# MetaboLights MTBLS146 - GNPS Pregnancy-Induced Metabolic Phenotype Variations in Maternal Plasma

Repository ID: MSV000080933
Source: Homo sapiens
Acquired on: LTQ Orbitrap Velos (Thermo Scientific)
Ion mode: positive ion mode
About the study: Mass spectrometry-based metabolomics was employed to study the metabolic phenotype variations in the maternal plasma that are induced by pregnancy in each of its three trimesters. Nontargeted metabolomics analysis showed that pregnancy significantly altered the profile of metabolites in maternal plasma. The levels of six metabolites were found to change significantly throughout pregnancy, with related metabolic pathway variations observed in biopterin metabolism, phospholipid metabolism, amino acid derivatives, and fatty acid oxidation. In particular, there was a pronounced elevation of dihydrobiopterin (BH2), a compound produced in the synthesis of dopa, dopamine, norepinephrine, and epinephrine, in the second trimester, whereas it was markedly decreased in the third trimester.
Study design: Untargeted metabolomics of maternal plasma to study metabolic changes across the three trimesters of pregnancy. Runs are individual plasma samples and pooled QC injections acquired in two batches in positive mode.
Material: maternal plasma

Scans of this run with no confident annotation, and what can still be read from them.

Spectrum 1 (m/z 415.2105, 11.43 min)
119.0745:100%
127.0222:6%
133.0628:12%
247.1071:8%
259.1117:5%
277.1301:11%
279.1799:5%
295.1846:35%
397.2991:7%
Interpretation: Best ion formula, uncertain: C24H31O6+. A better scan would help confirm this. Some main peaks are unassigned, so the spectrum may be mixed.

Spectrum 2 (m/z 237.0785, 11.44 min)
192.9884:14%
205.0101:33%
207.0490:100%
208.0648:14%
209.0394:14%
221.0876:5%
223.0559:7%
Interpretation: Reads as siloxane background ion. A better scan would help confirm this.

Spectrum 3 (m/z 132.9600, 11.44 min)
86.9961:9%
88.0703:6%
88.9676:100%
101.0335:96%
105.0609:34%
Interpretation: Reads as inorganic or metal-containing ion. A better scan would help confirm this.

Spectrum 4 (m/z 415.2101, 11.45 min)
119.1053:100% "C6H15O2+"
127.0612:6%
133.0598:13%
247.1119:8%
259.1255:4%
277.2322:9%
279.1637:5%
295.1711:35% "C20H23O2+ (C2H9NaO4 lost)"
397.3383:5%
Interpretation: Best ion formula, uncertain: C22H32NaO6+. A better scan would help confirm this.

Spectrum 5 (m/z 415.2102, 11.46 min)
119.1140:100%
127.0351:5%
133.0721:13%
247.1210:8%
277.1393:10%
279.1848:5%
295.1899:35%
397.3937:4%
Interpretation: Best ion formula, uncertain: C24H31O6+. A better scan would help confirm this. Some main peaks are unassigned, so the spectrum may be mixed.

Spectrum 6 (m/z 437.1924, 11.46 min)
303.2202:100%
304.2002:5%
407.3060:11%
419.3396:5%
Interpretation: Best ion formula, uncertain: C24H30NaO6+. Another ion of the same compound would help confirm this. Some main peaks are unassigned, so the spectrum may be mixed.

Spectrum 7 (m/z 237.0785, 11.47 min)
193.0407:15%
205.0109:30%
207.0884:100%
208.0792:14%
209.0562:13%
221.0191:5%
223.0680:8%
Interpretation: Reads as siloxane background ion. A better scan would help confirm this.

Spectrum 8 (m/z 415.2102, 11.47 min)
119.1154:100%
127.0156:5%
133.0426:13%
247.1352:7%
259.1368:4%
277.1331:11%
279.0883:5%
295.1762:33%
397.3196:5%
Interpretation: Best ion formula, uncertain: C24H31O6+. A better scan would help confirm this. Some main peaks are unassigned, so the spectrum may be mixed.

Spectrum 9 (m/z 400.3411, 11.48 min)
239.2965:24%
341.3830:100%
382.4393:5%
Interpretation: Best ion formula, uncertain: C23H46NO4+. A better scan would help confirm this. Some main peaks are unassigned, so the spectrum may be mixed.

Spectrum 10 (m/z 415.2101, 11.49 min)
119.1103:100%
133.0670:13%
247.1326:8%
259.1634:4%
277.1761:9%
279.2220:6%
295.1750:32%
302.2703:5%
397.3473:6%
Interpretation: Best ion formula, uncertain: C24H31O6+. A better scan would help confirm this. Some main peaks are unassigned, so the spectrum may be mixed.

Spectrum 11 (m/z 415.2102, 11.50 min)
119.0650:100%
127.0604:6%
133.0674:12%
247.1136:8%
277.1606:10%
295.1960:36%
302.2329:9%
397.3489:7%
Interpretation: Best ion formula, uncertain: C24H31O6+. A better scan would help confirm this. Some main peaks are unassigned, so the spectrum may be mixed.

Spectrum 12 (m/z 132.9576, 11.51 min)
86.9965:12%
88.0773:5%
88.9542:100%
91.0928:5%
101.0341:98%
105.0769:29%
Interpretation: Reads as inorganic or metal-containing ion. A better scan would help confirm this.

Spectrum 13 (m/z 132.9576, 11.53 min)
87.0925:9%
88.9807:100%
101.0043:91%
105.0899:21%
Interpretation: Reads as inorganic or metal-containing ion. A better scan would help confirm this.

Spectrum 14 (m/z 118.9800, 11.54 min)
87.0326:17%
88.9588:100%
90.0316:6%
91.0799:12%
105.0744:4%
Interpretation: Reads as inorganic or metal-containing ion. A better scan would help confirm this.

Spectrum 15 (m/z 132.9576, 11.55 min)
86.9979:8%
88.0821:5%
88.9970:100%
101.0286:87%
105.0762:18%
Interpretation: Reads as inorganic or metal-containing ion. A better scan would help confirm this.

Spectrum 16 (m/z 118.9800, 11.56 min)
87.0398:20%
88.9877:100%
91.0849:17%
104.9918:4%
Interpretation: Reads as inorganic or metal-containing ion. A better scan would help confirm this.

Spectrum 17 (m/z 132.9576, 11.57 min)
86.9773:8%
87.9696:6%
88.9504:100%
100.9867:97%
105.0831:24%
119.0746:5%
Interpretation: Reads as inorganic or metal-containing ion. A better scan would help confirm this.

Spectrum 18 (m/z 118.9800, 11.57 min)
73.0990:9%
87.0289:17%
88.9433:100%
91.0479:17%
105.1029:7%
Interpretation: Reads as inorganic or metal-containing ion. A better scan would help confirm this.

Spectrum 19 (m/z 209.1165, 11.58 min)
135.0853:10%
139.0651:41%
153.0561:100% "C8H9O3+ (C4H8 lost)"
191.0945:7%
Interpretation: The ion is C12H17O3+. A better scan would help confirm this.

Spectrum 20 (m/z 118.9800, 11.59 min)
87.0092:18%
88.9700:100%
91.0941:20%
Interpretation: Reads as inorganic or metal-containing ion. A better scan would help confirm this.

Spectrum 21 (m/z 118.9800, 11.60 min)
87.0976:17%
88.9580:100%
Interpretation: Reads as inorganic or metal-containing ion. A better scan would help confirm this.

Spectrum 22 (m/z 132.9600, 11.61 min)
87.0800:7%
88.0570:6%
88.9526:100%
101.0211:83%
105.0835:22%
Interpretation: Reads as inorganic or metal-containing ion. A better scan would help confirm this.

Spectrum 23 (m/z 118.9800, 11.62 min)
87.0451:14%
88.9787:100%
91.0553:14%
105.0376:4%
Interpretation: Reads as inorganic or metal-containing ion. A better scan would help confirm this.

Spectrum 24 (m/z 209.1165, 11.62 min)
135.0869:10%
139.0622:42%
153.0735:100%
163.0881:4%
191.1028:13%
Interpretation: The ion is C12H17O3+. A better scan would help confirm this. Some main peaks are unassigned, so the spectrum may be mixed.

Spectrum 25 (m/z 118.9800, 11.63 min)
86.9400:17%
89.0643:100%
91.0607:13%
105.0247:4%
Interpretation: Reads as inorganic or metal-containing ion. A better scan would help confirm this.

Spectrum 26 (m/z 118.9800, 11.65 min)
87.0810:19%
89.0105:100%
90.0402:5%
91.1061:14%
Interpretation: Reads as inorganic or metal-containing ion. A better scan would help confirm this.

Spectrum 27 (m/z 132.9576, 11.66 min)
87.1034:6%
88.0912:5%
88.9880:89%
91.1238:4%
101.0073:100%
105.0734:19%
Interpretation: Reads as inorganic or metal-containing ion. A better scan would help confirm this.

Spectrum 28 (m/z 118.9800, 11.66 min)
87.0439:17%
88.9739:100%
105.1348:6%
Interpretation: Reads as inorganic or metal-containing ion. A better scan would help confirm this.

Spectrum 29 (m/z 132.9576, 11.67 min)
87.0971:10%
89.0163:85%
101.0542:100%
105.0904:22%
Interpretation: Reads as inorganic or metal-containing ion. A better scan would help confirm this.

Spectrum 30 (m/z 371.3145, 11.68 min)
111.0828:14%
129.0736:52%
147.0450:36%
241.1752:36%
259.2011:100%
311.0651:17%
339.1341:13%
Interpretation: Best ion formula, uncertain: C22H43O4+. A better scan would help confirm this. Some main peaks are unassigned, so the spectrum may be mixed.

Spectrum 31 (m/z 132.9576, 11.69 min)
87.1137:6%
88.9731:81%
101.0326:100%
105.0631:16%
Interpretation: Reads as inorganic or metal-containing ion. A better scan would help confirm this.

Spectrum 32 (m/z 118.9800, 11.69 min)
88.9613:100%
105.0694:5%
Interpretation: Reads as inorganic or metal-containing ion. A better scan would help confirm this.

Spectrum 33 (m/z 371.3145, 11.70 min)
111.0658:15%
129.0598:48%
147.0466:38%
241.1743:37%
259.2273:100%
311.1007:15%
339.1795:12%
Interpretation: Best ion formula, uncertain: C22H43O4+. A better scan would help confirm this. Some main peaks are unassigned, so the spectrum may be mixed.

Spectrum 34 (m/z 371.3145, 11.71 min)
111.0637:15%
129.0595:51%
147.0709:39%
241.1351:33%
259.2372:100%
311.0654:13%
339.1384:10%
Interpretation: Best ion formula, uncertain: C22H43O4+. A better scan would help confirm this. Some main peaks are unassigned, so the spectrum may be mixed.
